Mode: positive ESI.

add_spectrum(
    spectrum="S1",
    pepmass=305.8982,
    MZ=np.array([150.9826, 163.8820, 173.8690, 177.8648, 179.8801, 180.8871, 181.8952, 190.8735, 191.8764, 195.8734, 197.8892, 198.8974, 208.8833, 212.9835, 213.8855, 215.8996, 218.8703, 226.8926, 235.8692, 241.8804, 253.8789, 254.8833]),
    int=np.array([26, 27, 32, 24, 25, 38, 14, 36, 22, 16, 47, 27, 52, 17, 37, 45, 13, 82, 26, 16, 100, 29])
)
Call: Reads as inorganic or metal-containing ion. Confidence 0.80. Eluted at 12.4 min.

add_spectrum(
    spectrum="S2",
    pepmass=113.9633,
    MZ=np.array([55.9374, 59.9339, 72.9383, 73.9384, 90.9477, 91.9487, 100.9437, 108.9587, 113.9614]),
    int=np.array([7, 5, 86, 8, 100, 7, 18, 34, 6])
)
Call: Reads as inorganic or metal-containing ion. Confidence 0.80. Eluted at 12.4 min.

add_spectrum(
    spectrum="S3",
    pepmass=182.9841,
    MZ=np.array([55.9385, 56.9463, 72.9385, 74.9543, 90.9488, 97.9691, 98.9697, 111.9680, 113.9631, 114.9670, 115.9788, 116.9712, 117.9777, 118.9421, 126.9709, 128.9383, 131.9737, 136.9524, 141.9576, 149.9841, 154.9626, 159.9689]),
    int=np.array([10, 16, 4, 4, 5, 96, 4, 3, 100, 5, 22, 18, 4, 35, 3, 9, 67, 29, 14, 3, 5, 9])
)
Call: Reads as inorganic or metal-containing ion. Confidence 0.80. Eluted at 12.4 min.

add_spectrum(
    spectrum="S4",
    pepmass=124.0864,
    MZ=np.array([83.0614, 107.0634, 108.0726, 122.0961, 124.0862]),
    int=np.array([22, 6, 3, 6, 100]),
    assignment=["C4H7N2+", "", "", "", "precursor"]
)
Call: Composition C6H10N3+; not identified further. A better scan would help confirm this. Confidence 0.98. Eluted at 12.2 min.

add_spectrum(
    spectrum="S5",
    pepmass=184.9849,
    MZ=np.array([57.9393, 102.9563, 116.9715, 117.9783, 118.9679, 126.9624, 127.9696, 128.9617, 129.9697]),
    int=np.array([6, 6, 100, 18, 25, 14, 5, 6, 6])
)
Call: Reads as inorganic or metal-containing ion. Confidence 0.80. Eluted at 11.6 min.

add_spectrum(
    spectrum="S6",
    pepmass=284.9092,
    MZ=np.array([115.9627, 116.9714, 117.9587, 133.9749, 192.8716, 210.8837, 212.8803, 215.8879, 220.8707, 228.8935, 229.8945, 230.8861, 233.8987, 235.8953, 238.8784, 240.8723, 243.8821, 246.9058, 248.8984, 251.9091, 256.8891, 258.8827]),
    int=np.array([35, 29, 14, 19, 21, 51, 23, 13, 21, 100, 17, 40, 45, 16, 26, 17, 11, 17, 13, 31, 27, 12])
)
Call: Reads as inorganic or metal-containing ion. Confidence 0.80. Eluted at 10.3 min.

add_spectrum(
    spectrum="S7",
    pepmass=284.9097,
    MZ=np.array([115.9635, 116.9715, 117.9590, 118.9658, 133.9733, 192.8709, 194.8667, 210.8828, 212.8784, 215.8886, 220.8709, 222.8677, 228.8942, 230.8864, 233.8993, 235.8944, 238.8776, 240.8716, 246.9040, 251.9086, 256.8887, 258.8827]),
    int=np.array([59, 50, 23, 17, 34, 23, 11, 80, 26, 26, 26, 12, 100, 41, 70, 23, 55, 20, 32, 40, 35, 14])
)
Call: Reads as inorganic or metal-containing ion. Confidence 0.80. Eluted at 11.8 min.

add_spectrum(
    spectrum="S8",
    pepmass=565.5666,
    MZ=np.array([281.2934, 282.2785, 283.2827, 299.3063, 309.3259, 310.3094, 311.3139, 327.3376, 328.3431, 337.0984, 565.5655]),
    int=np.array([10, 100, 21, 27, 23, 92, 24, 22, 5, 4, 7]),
    assignment=["C18H37N2+", "C18H36NO+", "", "C18H39N2O+", "C20H41N2+", "C20H40NO+", "", "C20H43N2O+", "", "", "precursor"]
)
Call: [M+H]+ of C36H72N2O2; probably N-[2-(hexadecanoylamino)ethyl]octadecanamide, CCCCCCCCCCCCCCCCCC(=O)NCCNC(=O)CCCCCCCCCCCCCCC or a near isomer. Likely class: Fatty Acyls. Confidence 0.73. Eluted at 9.3 min.
Candidates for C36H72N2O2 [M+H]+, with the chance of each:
- N-[2-(hexadecanoylamino)ethyl]octadecanamide, CCCCCCCCCCCCCCCCCC(=O)NCCNC(=O)CCCCCCCCCCCCCCC (73%)
- other (27%)

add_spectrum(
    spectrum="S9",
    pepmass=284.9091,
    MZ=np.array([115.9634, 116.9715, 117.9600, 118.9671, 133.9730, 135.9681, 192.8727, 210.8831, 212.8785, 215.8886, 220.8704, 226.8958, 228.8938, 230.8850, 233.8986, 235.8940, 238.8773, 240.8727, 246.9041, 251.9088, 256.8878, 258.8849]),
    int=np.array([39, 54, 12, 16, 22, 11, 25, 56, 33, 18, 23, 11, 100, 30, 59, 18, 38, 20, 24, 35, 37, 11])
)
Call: Reads as inorganic or metal-containing ion. Confidence 0.80. Eluted at 10.8 min.

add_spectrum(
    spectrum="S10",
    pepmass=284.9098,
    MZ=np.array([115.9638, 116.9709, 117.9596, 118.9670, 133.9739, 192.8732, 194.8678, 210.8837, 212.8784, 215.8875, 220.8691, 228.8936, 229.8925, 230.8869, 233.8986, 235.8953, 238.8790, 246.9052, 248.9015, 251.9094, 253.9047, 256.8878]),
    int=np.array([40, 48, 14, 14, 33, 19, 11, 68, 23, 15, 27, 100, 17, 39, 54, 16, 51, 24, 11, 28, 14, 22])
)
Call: Reads as inorganic or metal-containing ion. Confidence 0.80. Eluted at 11.3 min.

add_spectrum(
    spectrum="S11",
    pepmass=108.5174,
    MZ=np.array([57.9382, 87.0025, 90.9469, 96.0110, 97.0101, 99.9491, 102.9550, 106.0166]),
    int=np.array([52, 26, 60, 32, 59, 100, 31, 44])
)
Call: Reads as inorganic or metal-containing ion. A better scan would help confirm this. Confidence 0.78. Eluted at 12.2 min.

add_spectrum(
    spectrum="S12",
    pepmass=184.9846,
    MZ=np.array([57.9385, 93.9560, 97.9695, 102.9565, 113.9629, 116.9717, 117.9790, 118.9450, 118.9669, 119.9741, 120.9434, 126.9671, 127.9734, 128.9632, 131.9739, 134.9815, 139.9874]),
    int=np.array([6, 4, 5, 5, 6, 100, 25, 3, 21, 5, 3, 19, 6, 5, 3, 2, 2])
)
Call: Reads as inorganic or metal-containing ion. Confidence 0.80. Eluted at 12.2 min.

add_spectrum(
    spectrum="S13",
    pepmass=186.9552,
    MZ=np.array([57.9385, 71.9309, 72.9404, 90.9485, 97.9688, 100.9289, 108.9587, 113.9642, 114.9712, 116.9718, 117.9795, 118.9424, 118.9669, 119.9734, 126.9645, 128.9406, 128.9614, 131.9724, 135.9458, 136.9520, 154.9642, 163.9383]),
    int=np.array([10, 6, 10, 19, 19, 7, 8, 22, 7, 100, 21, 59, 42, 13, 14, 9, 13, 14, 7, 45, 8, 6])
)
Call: Reads as inorganic or metal-containing ion. Confidence 0.80. Eluted at 12.4 min.

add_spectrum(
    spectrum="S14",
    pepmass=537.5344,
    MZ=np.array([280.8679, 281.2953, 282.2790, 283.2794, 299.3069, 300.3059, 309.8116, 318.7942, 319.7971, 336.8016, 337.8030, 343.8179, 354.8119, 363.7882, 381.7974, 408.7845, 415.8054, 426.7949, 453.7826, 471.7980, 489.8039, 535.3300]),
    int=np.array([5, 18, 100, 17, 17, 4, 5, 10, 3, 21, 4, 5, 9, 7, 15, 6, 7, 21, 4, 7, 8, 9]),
    assignment=["", "C18H37N2+", "C18H36NO+", "", "C18H39N2O+", "", "", "", "", "", "", "", "", "", "", "", "", "", "", "", "", ""]
)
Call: [M+H]+ of C34H68N2O2; a weak lead is N-[2-(hexadecanoylamino)ethyl]hexadecanamide, CCCCCCCCCCCCCCCC(=O)NCCNC(=O)CCCCCCCCCCCCCCC or something close to it. Likely class: Fatty Acyls. Confidence 0.65. Eluted at 11.3 min.
Candidates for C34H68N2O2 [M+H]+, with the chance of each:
- N-[2-(hexadecanoylamino)ethyl]hexadecanamide, CCCCCCCCCCCCCCCC(=O)NCCNC(=O)CCCCCCCCCCCCCCC (65%)
- other (35%)

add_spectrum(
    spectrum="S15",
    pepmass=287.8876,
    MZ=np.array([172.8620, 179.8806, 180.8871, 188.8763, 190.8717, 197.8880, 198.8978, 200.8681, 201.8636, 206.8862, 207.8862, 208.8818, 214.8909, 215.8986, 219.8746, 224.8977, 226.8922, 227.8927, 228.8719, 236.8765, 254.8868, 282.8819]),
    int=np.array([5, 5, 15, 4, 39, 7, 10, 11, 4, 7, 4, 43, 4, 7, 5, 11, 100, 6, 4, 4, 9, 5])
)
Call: Reads as inorganic or metal-containing ion. Confidence 0.80. Eluted at 12.4 min.

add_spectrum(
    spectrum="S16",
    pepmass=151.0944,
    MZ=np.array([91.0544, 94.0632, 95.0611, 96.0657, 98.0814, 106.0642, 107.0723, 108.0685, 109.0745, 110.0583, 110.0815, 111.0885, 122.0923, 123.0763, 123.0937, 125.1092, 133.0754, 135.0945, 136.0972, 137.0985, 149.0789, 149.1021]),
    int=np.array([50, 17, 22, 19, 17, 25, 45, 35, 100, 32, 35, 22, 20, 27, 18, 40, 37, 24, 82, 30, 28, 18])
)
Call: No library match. No confident formula. Eluted at 12.2 min.

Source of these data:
Acquired on: maXis
This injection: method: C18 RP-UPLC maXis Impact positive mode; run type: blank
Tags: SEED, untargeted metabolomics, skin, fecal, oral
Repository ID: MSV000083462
